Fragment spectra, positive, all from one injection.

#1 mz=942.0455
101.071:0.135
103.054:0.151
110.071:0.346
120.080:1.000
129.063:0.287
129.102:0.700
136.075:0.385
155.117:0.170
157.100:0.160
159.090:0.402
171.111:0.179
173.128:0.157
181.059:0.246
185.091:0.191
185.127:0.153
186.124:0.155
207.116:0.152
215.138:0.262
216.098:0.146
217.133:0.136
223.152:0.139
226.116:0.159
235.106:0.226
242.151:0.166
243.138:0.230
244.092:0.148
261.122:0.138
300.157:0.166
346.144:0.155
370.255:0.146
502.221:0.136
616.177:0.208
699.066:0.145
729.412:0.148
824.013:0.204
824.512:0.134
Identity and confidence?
Small ions: 103.054 C8H7+, 101.071 C4H9N2O+. RT 455 s.

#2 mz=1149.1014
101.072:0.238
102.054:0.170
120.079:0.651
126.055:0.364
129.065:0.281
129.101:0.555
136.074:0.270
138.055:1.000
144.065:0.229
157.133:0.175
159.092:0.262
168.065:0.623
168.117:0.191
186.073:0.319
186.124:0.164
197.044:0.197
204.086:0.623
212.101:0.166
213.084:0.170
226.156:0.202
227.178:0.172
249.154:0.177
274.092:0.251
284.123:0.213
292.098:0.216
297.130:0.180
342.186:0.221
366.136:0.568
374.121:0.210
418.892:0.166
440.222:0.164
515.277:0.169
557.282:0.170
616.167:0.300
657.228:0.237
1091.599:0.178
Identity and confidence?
Small ions: 138.055 C7H8NO2+, 126.055 C6H8NO2+, 102.054 C4H8NO2+. RT 466 s.

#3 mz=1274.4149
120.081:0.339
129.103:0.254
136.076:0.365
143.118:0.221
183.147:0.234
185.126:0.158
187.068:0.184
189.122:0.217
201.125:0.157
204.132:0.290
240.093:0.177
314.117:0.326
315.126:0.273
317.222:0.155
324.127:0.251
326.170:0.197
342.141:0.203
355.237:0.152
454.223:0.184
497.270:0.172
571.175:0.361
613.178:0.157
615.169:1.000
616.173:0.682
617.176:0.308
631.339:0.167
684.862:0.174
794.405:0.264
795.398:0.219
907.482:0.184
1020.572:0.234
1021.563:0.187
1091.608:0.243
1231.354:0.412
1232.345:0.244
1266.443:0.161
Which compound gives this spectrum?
Small ions: 136.076 C8H10NO+, 129.103 C6H13N2O+, 120.081 C8H10N+. RT 448 s.

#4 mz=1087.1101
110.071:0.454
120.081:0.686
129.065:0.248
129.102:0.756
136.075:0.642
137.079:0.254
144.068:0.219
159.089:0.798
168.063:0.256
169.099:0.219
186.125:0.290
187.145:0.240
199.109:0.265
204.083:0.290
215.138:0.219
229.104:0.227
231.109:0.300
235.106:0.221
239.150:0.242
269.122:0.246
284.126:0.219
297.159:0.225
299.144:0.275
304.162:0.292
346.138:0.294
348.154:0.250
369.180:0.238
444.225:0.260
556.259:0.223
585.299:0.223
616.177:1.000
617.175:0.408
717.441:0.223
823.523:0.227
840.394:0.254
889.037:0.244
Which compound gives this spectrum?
Small ions: 120.081 C8H10N+. RT 449 s.

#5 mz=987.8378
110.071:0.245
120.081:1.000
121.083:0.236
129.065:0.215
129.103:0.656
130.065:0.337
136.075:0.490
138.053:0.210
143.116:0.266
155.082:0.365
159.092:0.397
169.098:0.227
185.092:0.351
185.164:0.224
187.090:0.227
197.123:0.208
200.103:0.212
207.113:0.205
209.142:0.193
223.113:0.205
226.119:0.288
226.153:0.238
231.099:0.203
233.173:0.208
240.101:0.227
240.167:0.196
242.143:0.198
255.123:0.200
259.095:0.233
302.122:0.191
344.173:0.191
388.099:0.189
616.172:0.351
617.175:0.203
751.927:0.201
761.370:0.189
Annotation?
Small ions: 130.065 C9H8N+, 129.103 C6H13N2O+, 120.081 C8H10N+. RT 456 s.

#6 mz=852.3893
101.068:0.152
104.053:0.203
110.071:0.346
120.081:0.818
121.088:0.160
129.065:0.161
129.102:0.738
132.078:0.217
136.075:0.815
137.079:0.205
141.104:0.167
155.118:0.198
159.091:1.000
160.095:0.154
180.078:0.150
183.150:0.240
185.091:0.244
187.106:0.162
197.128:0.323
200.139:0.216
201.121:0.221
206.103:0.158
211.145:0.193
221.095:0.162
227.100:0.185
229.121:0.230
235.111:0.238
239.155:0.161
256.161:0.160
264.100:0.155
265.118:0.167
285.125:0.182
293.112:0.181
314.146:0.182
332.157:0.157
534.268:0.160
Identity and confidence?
Small ions: 120.081 C8H10N+. RT 457 s.

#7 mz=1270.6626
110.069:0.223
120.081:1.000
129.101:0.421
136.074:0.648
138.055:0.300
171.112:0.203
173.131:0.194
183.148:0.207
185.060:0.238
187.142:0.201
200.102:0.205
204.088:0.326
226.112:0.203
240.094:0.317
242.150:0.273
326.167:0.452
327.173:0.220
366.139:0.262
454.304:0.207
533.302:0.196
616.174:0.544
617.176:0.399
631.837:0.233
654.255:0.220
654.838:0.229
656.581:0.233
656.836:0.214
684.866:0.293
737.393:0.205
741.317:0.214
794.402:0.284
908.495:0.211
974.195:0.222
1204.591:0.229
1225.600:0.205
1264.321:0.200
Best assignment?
Precursor loses C2H7N to 1225.600. Small ions: 120.081 C8H10N+. RT 451 s.

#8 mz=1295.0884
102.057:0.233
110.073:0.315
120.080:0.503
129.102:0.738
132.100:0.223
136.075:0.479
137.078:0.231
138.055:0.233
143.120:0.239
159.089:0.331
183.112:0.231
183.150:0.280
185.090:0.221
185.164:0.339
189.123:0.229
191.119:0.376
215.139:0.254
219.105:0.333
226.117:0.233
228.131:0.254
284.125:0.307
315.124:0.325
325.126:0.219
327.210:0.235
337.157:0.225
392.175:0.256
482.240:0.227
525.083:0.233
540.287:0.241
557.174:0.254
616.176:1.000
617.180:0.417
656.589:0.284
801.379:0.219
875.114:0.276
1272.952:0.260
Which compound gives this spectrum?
Small ions: 138.055 C7H8NO2+, 120.080 C8H10N+. RT 447 s.

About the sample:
Species: Homo sapiens
Instrument: maXis
Preparation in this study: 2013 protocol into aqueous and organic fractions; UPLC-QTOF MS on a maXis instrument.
Method: aqueous extract, maXis
Material: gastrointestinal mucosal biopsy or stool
Dataset: Human dataset
